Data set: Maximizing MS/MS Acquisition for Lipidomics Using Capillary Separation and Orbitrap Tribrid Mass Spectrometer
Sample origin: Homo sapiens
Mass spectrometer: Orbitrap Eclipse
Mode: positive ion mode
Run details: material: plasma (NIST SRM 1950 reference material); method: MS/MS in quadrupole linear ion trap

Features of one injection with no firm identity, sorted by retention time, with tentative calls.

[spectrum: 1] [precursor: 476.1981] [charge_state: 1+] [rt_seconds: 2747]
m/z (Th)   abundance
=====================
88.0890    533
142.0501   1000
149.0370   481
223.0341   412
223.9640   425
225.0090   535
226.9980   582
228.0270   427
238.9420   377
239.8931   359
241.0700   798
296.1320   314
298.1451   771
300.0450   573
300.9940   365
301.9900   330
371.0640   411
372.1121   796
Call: Not annotated.

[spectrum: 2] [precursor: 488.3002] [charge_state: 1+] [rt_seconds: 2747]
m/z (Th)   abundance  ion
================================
57.0720    64
59.9140    52
69.0391    42
74.0720    1000
102.1240   225
119.0370   371        C7H5NO+•
127.0440   112
128.9740   36
133.1160   42
135.1120   49
176.9440   44
203.1341   42
215.1460   54
327.1391   163
347.3410   76
415.2740   75
425.6540   45
470.3340   129
Call: Tentative composition C28H42NO6+. Estimated probability 0.66.

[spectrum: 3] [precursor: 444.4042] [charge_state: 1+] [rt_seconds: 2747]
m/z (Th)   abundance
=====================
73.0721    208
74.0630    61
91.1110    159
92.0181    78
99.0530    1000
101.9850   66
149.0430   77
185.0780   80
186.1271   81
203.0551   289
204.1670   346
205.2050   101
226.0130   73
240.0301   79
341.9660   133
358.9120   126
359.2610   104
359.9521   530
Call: The ion is C26H54NO4+. A better scan would help confirm this. Some main peaks are unassigned, so the spectrum may be mixed.

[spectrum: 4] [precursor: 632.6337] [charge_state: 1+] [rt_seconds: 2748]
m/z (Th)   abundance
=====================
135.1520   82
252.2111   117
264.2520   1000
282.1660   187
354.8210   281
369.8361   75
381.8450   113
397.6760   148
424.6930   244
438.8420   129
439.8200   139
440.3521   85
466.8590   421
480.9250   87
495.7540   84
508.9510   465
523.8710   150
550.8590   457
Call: Reads as inorganic or metal-containing ion. Estimated probability 0.65.

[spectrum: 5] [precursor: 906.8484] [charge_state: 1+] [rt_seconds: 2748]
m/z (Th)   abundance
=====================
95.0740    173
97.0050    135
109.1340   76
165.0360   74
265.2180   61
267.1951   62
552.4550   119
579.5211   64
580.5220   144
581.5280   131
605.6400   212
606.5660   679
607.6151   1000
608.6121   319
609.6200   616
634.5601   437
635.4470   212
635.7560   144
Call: Tentative composition C57H112NO6+.

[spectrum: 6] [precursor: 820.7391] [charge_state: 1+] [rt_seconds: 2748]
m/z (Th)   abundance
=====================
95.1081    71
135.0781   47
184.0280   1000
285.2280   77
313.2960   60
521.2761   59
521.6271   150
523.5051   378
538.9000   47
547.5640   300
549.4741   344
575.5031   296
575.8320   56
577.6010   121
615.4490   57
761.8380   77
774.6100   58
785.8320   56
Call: Tentative composition C51H98NO6+.

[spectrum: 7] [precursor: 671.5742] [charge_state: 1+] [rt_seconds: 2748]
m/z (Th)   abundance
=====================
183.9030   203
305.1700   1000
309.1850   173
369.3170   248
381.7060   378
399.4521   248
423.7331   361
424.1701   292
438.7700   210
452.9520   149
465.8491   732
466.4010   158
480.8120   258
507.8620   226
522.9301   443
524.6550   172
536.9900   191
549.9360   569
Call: Reads as inorganic or metal-containing ion. Estimated probability 0.65.

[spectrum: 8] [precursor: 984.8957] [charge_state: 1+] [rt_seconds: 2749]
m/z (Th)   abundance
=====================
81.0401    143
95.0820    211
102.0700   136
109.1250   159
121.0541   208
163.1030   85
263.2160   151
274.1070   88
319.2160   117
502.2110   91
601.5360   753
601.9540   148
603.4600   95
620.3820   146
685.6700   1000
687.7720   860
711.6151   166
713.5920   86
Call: Tentative composition C63H118NO6+.

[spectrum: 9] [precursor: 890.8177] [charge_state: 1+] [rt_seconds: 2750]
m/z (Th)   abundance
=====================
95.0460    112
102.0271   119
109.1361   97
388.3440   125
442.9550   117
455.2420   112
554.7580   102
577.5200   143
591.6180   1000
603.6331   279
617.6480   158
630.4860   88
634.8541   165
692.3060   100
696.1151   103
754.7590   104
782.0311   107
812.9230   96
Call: Tentative composition C56H108NO6+.

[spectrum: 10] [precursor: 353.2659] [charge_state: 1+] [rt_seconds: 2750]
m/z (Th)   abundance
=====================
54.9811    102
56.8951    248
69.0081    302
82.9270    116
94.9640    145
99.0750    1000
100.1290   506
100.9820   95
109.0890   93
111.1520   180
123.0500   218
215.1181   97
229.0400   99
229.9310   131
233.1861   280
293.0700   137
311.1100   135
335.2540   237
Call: Mass differences fit H2O to 335.2540.

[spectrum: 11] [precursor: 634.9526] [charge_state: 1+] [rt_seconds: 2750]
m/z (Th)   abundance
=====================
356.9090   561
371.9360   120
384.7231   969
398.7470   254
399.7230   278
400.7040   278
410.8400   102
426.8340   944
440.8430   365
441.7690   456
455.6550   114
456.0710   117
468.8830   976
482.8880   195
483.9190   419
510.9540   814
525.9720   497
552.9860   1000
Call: Reads as inorganic or metal-containing ion. Estimated probability 0.65.

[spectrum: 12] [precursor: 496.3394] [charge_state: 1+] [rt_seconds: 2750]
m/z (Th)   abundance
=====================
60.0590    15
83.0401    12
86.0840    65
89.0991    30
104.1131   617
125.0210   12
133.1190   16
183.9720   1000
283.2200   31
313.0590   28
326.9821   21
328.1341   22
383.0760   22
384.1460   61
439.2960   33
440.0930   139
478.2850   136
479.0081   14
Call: The ion is C24H51NO7P+. A better scan would help confirm this. Some main peaks are unassigned, so the spectrum may be mixed.

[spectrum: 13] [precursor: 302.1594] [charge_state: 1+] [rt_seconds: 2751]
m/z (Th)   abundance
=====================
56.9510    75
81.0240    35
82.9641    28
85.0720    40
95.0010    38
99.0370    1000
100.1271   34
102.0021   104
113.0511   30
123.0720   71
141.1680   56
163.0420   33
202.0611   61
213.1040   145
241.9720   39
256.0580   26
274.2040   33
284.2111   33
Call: The ion is C14H24NO6+. A better scan would help confirm this. Some main peaks are unassigned, so the spectrum may be mixed.

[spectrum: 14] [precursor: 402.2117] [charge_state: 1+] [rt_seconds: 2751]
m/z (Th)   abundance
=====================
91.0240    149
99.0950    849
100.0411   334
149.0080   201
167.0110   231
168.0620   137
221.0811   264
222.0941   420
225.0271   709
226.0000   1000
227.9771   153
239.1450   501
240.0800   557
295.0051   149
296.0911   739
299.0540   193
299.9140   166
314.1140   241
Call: Reads as siloxane background ion. A better scan would help confirm this. Estimated probability 0.93.

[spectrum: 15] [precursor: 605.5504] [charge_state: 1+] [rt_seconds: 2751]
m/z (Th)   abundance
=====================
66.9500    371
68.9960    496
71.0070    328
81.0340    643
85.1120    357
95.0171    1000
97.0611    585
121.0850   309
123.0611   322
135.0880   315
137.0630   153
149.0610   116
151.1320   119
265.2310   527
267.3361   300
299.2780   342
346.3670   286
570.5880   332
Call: The ion is C39H73O4+. A better scan would help confirm this.

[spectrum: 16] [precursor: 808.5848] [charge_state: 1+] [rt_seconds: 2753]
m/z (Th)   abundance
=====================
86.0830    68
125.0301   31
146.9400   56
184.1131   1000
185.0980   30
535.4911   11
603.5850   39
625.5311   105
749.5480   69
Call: Tentative composition C46H83NO8P+. A better scan would help confirm this.

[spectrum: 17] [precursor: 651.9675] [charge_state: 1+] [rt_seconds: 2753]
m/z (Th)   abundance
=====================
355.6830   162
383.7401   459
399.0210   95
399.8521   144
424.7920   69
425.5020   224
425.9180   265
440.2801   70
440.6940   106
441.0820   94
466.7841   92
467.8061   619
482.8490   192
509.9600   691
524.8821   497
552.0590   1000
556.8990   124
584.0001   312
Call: Reads as inorganic or metal-containing ion. Estimated probability 0.65.

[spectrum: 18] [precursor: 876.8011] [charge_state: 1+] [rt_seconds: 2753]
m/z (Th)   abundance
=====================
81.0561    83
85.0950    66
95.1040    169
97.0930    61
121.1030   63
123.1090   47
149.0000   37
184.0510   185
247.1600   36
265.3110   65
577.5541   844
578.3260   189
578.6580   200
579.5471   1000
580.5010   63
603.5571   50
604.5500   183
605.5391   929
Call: Tentative composition C55H106NO6+.

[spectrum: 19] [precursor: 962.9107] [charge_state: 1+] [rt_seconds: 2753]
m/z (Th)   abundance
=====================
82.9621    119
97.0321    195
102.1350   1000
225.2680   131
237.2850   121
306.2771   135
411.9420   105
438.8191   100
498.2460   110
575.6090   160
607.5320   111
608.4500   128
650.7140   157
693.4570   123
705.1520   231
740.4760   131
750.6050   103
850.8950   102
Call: Tentative composition C61H120NO6+. Some main peaks are unassigned, so the spectrum may be mixed.

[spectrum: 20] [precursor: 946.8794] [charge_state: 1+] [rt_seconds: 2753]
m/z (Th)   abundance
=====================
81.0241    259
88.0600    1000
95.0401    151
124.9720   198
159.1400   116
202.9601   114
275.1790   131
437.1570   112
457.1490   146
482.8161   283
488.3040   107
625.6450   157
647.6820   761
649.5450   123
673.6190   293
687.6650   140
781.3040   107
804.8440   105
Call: Tentative composition C60H116NO6+.

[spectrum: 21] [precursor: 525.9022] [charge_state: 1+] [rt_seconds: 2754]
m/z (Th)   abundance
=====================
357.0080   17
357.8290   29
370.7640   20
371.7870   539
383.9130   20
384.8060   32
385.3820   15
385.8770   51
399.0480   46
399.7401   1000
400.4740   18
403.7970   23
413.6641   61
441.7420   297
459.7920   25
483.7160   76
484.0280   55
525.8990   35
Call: Reads as inorganic or metal-containing ion. Estimated probability 0.80.

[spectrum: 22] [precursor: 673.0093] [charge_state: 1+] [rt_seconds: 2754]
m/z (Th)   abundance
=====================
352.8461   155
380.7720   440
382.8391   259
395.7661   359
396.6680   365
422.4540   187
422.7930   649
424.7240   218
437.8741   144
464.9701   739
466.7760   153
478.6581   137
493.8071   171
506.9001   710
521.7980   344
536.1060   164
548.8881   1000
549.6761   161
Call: Reads as inorganic or metal-containing ion. Estimated probability 0.65.

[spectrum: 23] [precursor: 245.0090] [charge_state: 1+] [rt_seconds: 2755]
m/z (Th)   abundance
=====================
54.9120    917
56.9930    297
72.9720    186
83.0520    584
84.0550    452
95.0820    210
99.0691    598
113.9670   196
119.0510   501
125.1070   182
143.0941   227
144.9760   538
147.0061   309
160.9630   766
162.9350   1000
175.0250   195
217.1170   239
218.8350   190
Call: No annotation.

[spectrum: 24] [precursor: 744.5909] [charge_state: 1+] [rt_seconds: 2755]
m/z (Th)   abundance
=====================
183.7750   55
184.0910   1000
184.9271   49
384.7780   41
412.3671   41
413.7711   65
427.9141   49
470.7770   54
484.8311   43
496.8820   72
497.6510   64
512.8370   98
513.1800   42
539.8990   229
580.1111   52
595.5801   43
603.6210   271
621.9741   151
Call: Tentative composition C42H83NO7P+. A better scan would help confirm this. Some main peaks are unassigned, so the spectrum may be mixed.

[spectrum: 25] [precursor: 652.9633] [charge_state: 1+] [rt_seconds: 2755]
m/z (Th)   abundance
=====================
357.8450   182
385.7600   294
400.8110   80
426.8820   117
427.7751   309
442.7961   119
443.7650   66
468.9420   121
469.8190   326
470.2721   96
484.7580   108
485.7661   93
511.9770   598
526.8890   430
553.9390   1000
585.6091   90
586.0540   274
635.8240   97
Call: Reads as inorganic or metal-containing ion. Estimated probability 0.65.
